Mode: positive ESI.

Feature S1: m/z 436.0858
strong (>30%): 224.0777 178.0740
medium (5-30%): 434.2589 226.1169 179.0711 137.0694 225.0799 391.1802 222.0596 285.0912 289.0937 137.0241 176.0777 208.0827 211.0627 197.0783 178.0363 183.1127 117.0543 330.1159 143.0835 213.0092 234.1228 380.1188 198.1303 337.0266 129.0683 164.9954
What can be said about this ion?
Tentatively CC(Nc1nc2c(ncn2C2OC(COP(=O)(O)O)C(O)C2O)c(=O)[nH]1)C(=O)O (C13H18N5O10P, [M+H]+). Likely class: Purine nucleotides. This scan alone may not settle the call. Confidence 0.69. Retention time: 18.5 min.
Assigned peaks: 234.1228: C12H16N3O2+ | 183.1127: C9H15N2O2+ | 129.0683: C10H9+ | 117.0543: C5H9O3+
Possible structures for C13H18N5O10P [M+H]+ (probability): CC(Nc1nc2c(ncn2C2OC(COP(=O)(O)O)C(O)C2O)c(=O)[nH]1)C(=O)O 0.69 | other 0.31

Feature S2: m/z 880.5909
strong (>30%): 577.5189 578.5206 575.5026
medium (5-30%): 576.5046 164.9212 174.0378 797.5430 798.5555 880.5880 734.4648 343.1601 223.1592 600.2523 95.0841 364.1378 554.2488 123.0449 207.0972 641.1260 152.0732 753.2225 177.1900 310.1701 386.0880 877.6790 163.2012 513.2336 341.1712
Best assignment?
Tentative composition C45H87NO13P+. Confidence 0.60. Retention time: 18.9 min.
Assigned peaks: 880.5880: precursor | 577.5189: C37H69O4+ | 575.5026: C37H67O4+ | 174.0378: C6H8NO5+ | 123.0449: C7H7O2+ | 95.0841: C7H11+

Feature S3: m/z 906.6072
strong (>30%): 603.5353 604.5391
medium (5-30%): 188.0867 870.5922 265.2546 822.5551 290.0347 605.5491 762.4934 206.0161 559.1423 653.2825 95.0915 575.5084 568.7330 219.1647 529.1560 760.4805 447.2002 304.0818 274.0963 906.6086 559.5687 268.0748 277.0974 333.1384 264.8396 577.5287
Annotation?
Tentative composition C47H89NO13P+. Confidence 0.84. Retention time: 19.0 min.
Assigned peaks: 906.6086: precursor | 603.5353: C39H71O4+ | 577.5287: C34H74O4P+ | 575.5084: C37H67O4+ | 277.0974: C15H18O3P+ | 265.2546: C18H33O+

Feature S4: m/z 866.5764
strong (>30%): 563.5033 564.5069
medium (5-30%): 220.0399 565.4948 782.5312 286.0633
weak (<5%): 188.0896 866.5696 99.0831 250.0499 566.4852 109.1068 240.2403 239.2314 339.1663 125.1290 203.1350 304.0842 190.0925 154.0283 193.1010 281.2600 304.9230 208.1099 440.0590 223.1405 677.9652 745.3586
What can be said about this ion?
Tentative composition C44H85NO13P+. Confidence 0.66. Retention time: 19.0 min.
Assigned peaks: 866.5696: precursor | 782.5312: C43H77NO9P+ loss of CH8O4 | 565.4948: C32H70O5P+ | 563.5033: C36H67O4+ | 188.0896: C8H14NO4+

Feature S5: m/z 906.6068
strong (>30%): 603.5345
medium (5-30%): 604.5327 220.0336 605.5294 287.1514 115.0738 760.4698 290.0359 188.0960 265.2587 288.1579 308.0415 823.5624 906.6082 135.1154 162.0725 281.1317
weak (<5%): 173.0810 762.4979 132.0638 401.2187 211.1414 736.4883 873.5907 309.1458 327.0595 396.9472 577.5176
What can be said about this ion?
Tentative composition C47H89NO13P+. Confidence 0.63. Retention time: 19.3 min.
Assigned peaks: 906.6082: precursor | 760.4698: C39H71NO11P+ | 604.5327: C38H70NO4+ | 603.5345: C39H71O4+ | 401.2187: C20H33O8+ | 308.0415: C13H10NO8+ | 173.0810: C8H13O4+ | 135.1154: C10H15+ | 132.0638: C5H10NO3+ | 115.0738: C6H11O2+

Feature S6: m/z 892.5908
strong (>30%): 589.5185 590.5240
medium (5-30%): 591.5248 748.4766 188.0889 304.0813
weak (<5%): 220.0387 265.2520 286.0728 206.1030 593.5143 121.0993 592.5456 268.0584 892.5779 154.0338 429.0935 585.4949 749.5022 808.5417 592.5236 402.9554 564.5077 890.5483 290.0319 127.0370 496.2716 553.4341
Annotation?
Tentative composition C46H87NO13P+. Confidence 0.69. Retention time: 19.6 min.
Assigned peaks: 589.5185: C38H69O4+ | 286.0728: C15H12NO5+ | 265.2520: C18H33O+

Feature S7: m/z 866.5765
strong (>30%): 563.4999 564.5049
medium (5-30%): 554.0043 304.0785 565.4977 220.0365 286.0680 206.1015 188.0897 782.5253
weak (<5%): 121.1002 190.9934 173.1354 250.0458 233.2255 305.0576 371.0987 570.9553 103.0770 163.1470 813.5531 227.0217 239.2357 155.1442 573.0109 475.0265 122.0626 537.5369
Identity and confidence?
Tentative composition C44H85NO13P+. Confidence 0.66. Retention time: 19.6 min.
Assigned peaks: 565.4977: C32H70O5P+ | 220.0365: C7H11NO5P+ | 206.1015: C8H16NO5+ | 190.9934: C2H8O8P+ | 188.0897: C8H14NO4+ | 121.1002: C9H13+

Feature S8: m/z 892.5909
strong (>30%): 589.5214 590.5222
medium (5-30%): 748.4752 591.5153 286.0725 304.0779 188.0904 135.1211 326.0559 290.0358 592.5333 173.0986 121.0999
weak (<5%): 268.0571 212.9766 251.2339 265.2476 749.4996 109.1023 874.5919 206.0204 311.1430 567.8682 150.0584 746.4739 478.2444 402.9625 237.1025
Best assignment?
Tentative composition C46H87NO13P+. Likely class: Glycerophospholipids. Confidence 0.74. Retention time: 19.8 min.
Assigned peaks: 748.4752: C38H71NO11P+ | 592.5333: C37H70NO4+ | 589.5214: C38H69O4+ | 326.0559: C17H13NO4P+ | 286.0725: C15H12NO5+ | 268.0571: C8H15NO7P+ | 206.0204: C6H9NO5P+ | 188.0904: C8H14NO4+ | 121.0999: C9H13+ | 109.1023: C8H13+

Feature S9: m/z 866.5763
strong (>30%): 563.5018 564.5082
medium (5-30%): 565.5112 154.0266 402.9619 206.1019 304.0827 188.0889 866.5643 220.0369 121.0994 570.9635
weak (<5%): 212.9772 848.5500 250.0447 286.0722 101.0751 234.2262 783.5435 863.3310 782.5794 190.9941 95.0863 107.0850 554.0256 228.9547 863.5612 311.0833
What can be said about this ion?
Tentative composition C44H85NO13P+. Confidence 0.66. Retention time: 19.8 min.
Assigned peaks: 564.5082: C32H71NO4P+ | 286.0722: C15H12NO5+ | 212.9772: C4H6O8P+ | 206.1019: C8H16NO5+ | 154.0266: C3H9NO4P+ | 121.0994: C9H13+

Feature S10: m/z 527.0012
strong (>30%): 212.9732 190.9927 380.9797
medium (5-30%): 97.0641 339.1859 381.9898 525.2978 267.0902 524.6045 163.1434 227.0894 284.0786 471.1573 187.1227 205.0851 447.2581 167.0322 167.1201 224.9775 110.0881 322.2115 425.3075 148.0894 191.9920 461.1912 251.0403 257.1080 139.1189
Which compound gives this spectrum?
Reads as inorganic or metal-containing ion. This scan alone may not settle the call. Confidence 0.67. Retention time: 19.9 min.

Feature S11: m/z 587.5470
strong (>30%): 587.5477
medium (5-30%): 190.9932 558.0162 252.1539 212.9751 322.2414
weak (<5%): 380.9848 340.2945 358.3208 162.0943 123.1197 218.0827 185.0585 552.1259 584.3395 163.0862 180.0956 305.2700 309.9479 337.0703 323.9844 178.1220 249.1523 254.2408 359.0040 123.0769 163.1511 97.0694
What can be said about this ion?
Composition C36H72N2NaO2+; not identified further. This ion alone may not settle the call. Retention time: 20.0 min.

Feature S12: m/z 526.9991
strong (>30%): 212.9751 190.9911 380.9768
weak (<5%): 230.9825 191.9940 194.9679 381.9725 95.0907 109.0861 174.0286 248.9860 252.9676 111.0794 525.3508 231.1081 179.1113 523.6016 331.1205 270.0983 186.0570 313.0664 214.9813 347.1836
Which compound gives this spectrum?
Reads as inorganic or metal-containing ion. Confidence 0.80. Retention time: 20.0 min.

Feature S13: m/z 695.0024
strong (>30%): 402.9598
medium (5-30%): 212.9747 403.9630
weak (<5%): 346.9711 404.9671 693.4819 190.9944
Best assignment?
Reads as inorganic or metal-containing ion. Confidence 0.80. Retention time: 20.1 min.

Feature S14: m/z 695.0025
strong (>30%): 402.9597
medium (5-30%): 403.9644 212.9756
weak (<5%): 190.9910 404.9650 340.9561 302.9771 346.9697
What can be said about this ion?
Reads as inorganic or metal-containing ion. Confidence 0.80. Retention time: 20.1 min.

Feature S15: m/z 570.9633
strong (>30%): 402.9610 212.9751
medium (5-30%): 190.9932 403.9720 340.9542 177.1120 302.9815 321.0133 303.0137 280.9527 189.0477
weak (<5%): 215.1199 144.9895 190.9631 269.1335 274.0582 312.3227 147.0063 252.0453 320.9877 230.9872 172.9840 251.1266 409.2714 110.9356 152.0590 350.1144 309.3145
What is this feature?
Reads as inorganic or metal-containing ion. This scan alone may not settle the call. Confidence 0.78. Retention time: 20.1 min.

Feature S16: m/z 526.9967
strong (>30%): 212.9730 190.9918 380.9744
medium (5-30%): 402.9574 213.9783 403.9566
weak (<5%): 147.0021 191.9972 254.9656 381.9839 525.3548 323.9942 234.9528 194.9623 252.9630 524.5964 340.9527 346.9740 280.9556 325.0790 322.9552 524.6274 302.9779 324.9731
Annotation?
Reads as inorganic or metal-containing ion. Confidence 0.80. Retention time: 20.2 min.

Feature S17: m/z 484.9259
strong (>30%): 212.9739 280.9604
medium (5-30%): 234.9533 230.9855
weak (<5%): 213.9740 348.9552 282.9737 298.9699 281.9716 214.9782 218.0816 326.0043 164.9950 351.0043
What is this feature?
Reads as inorganic or metal-containing ion. Confidence 0.80. Retention time: 20.2 min.

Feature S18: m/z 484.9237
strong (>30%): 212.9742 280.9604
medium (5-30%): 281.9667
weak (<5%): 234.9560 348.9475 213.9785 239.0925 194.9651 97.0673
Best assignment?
Reads as inorganic or metal-containing ion. Confidence 0.80. Retention time: 20.2 min.

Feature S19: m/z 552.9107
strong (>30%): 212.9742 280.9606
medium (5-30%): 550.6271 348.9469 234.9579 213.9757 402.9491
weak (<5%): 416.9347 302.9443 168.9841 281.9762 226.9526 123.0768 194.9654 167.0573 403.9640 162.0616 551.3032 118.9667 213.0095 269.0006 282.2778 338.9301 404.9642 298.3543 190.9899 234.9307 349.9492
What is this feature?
Reads as inorganic or metal-containing ion. Confidence 0.80. Retention time: 20.3 min.

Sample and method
Species named by the depositors: Colostethus panamansis
Instrument: maXis
Sample: setting: dorsal skin; extract: ethyl acetate; medium: R2A broth
Data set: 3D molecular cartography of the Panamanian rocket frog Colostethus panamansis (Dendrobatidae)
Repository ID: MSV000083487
